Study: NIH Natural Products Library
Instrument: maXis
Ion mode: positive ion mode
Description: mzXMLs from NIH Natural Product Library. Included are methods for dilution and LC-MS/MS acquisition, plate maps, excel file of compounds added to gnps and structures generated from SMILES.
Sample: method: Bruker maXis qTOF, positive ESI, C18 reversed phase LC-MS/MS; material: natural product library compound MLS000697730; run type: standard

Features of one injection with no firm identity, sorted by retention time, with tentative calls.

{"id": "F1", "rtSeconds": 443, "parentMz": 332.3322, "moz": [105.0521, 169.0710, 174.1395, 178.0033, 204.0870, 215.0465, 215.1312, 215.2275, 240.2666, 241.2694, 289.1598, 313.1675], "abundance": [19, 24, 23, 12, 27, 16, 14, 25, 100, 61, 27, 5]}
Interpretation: [M]+ of C23H42N: Benzyl-dimethyl-tetradecylammonium, CCCCCCCCCCCCCC[N+](C)(C)Cc1ccccc1, or an isomer much like it. Much of the strong signal is not assigned to this ion.

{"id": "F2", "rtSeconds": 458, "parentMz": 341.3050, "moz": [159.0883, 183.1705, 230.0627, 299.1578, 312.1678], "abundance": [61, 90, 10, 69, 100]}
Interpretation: Ion formula probably C21H41O3+. Another ion of the same compound would help confirm this.

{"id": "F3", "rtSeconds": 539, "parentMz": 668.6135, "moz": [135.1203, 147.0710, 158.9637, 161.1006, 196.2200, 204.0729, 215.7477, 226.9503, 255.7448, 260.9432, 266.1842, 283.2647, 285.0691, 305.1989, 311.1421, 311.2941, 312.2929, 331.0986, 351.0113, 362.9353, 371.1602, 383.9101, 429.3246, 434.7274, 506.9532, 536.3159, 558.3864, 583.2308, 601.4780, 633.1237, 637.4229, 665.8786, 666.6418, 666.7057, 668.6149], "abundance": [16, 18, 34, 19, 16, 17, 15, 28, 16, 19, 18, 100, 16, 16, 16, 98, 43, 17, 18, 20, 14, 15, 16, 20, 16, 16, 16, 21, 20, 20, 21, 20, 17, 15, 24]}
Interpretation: Ion formula probably C41H82NO5+. Much of the strong signal is not assigned to this ion.
